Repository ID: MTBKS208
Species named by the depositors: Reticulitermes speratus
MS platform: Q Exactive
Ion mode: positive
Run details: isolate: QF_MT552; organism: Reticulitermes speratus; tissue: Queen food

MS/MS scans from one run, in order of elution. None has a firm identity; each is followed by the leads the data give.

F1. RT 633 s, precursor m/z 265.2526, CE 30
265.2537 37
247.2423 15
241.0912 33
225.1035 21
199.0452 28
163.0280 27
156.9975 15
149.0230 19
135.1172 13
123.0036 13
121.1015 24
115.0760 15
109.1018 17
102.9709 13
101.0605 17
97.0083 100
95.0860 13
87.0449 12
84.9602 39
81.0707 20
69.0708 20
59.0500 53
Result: Composition C18H33O+; not identified further. Possibly formed in the source. Some main peaks are unassigned, so the spectrum may be mixed.

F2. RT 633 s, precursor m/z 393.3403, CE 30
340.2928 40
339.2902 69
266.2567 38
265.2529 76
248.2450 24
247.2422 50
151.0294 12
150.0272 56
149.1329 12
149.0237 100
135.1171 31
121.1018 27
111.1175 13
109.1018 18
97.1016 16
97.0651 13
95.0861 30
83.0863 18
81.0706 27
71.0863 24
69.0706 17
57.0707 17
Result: Composition C21H46NO5+; not identified further. Likely class: Fatty Acyls. What was isolated is the M+1 isotope of that ion. The spectrum may be mixed.

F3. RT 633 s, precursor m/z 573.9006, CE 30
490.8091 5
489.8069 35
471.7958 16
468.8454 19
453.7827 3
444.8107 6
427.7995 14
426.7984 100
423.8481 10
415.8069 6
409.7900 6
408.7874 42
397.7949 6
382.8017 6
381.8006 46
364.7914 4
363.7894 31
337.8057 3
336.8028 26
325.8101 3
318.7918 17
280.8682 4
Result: Reads as inorganic or metal-containing ion.

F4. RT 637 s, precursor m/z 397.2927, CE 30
397.2941 100 precursor
206.2621 23
142.8721 22
99.0808 25 C6H11O+
95.0862 26 C7H11+
Result: Probably MG 18:0;O, C21H42O5, as [M+Na]+. Another ion of the same compound would help confirm this.

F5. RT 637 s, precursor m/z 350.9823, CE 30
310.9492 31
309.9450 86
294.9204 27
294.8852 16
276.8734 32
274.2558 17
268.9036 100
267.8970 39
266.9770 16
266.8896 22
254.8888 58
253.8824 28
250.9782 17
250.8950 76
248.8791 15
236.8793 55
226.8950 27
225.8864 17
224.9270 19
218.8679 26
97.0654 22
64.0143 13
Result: Reads as inorganic or metal-containing ion.

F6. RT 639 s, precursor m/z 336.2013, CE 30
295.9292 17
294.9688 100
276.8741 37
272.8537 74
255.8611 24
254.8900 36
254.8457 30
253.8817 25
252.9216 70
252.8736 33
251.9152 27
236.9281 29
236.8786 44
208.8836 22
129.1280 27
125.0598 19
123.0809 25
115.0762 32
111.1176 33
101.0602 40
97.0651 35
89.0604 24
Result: Best ion formula, uncertain: C15H30NO7+. This spectrum alone may not be enough to confirm it. Some main peaks are unassigned, so the spectrum may be mixed. The spectrum may be mixed.

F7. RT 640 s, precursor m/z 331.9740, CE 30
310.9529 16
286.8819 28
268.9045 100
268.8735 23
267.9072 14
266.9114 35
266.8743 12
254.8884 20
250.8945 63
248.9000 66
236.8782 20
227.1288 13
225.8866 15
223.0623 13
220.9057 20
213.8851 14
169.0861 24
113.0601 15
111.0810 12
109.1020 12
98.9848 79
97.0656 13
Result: Reads as inorganic or metal-containing ion. The spectrum may be mixed.

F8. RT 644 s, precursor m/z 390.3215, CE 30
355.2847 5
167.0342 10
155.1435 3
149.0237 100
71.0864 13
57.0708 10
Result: Likely formula C21H40O5 ([M+NH4]+, ion C21H44NO5+).

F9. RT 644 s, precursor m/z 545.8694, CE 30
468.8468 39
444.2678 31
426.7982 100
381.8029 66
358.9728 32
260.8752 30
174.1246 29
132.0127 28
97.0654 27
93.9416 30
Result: Reads as inorganic or metal-containing ion.

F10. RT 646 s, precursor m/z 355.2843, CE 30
355.2841 29 precursor
308.9028 33
276.8749 26
249.1857 66
176.1201 25 C12H16O+•
161.0964 51 C11H13O+ loss of C10H26O3
155.1436 100 C10H19O+
149.1329 27 C11H17+
137.1336 20 C10H17+
126.8372 20
123.1170 35 C9H15+
109.1016 78 C8H13+
109.0814 20
97.1019 53 C7H13+
95.0859 91 C7H11+
85.1019 41 C6H13+
83.0862 60 C6H11+
81.0704 100 C6H9+
71.0862 85 C5H11+
69.0707 44 C5H9+
67.0549 36 C5H7+
57.0707 27 C4H9+
Result: Best ion formula, uncertain: C21H39O4+.

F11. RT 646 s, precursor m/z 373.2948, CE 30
355.2850 67 C21H39O4+ loss of H2O
308.9000 42
276.8749 31
263.2372 26 C18H31O+ loss of C3H10O4
258.8634 20
253.2534 25 C17H33O+ loss of C4H8O4
169.0867 22 C9H13O3+
155.1433 100 C10H19O+
137.1332 29 C10H17+
123.1172 21 C9H15+
115.0396 27 C5H7O3+
111.1174 24 C8H15+
109.1019 59 C8H13+
97.1016 40 C7H13+
95.0862 76 C7H11+
85.1019 35 C6H13+
83.0863 53 C6H11+
81.0706 70 C6H9+
71.0864 52 C5H11+
69.0708 33 C5H9+
67.0550 21 C5H7+
57.0707 50 C4H9+
Result: Probably MG 18:1;O, C21H40O5, as [M+H]+.

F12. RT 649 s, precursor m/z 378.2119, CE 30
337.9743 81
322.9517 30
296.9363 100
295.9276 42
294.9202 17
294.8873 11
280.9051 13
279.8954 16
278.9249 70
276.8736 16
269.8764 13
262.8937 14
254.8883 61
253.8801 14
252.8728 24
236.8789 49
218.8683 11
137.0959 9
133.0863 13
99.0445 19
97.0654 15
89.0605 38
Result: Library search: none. Formula: undetermined.

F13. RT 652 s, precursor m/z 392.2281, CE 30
357.2903 8
356.2879 20
300.2618 4
264.2409 4
246.2308 4
167.0343 9 C8H7O4+
156.1466 6
155.1431 7 C10H19O+
150.0270 20
149.0236 100 C8H5O3+
109.1016 4
97.1016 4
95.0861 6 C7H11+
83.0865 4
81.0706 4 C6H9+
71.0863 19 C5H11+
57.0707 12 C4H9+
Result: Best ion formula, uncertain: C18H34NO8+. This spectrum alone may not be enough to confirm it. The spectrum may be mixed.

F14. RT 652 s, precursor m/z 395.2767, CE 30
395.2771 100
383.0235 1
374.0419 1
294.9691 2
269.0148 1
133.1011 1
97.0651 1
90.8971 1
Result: Composition C21H40NaO5+; not identified further. Another ion of the same compound would help confirm this.

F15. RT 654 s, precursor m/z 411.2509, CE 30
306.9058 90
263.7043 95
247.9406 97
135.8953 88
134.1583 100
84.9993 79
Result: Best ion formula, uncertain: C21H40KO5+. Another ion of the same compound would help confirm this. Some main peaks are unassigned, so the spectrum may be mixed.
